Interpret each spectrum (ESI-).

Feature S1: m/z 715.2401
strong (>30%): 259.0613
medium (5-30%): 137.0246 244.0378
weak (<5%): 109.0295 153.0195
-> Candidate ion formulas, none certain: C39H39O13- (100% of fragment height); C27H43N2O20- (100% of fragment height). If right, neutral C39H40O13, [M-H]-. Under C39H39O13-: peaks explained: 259.0613 C14H11O5-, 137.0246 C7H5O3-.

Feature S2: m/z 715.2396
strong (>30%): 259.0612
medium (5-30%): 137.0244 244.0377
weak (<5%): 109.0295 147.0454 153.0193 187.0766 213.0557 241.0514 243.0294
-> Candidate ion formulas, none certain: C39H39O13- (100% of fragment height); C27H43N2O20- (100% of fragment height). If right, neutral C39H40O13, [M-H]-. Under C39H39O13-: fragments: 259.0612 C14H11O5-, 137.0244 C7H5O3-.

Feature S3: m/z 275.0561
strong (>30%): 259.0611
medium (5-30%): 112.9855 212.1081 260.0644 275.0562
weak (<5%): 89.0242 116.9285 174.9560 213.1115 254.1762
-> Best ion formula, uncertain: C14H11O6-.

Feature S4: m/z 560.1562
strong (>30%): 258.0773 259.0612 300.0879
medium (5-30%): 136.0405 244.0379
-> Peaks explained: 300.0879 C16H14NO5-, 259.0612 C14H11O5-, 258.0773 C14H12NO4-, 136.0405 C7H6NO2-. Best ion formula, uncertain: C30H26NO10-. Confidence 0.78.

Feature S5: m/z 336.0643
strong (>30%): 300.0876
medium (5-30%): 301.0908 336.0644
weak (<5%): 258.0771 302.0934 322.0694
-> Losses from the precursor: HCl to 300.0876. Best ion formula, uncertain: C16H15ClNO5-. Confidence 0.73.

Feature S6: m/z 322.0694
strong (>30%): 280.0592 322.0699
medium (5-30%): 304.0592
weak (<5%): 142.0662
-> Losses from the precursor: H2O to 304.0592, C2H2O to 280.0592. C16H13NNaO5-; most likely C16H15NO5 as [M+Na-2H]-. No structure assigned. This ion alone may not settle the call. Confidence 0.89.

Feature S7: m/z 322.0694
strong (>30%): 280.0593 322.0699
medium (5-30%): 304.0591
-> Losses from the precursor: H2O to 304.0591, C2H2O to 280.0593. C16H13NNaO5-; most likely C16H15NO5 as [M+Na-2H]-. No structure assigned. This ion alone may not settle the call. Confidence 0.89.

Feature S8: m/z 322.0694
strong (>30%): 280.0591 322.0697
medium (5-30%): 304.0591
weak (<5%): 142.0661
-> Losses from the precursor: H2O to 304.0591, C2H2O to 280.0591. C16H13NNaO5-; most likely C16H15NO5 as [M+Na-2H]-. No structure assigned. This ion alone may not settle the call. Confidence 0.89.

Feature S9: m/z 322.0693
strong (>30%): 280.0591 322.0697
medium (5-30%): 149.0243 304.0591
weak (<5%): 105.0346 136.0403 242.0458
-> Losses from the precursor: C2H2O to 280.0591. C16H13NNaO5-; most likely C16H15NO5 as [M+Na-2H]-. No structure assigned. This ion alone may not settle the call. Confidence 0.89.

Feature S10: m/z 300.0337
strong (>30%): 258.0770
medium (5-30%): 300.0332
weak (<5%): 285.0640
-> The ion is C15H10NO4S-. Possibly formed in the source.

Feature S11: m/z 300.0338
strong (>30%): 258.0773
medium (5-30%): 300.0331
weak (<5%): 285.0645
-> The ion is C15H10NO4S-. Possibly formed in the source.

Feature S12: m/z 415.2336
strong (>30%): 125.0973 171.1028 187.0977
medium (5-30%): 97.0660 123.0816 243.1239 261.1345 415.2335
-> Best ion formula, uncertain: C21H35O8-.

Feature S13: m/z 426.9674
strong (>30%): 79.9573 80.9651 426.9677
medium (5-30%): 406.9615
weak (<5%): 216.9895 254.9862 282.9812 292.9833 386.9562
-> Likely inorganic or metal-containing ion. Confidence 0.80.

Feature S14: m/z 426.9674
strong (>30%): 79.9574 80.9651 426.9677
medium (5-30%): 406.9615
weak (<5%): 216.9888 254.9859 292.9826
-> Likely inorganic or metal-containing ion. Confidence 0.80.

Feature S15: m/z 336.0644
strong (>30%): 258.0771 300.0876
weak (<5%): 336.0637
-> Losses from the precursor: HCl to 300.0876. Main product ions: 300.0876 C16H14NO5-, 258.0771 C14H12NO4-. C16H15ClNO5-; most likely C16H15NO5 as [M+Cl]-. No structure assigned. Confidence 0.85.
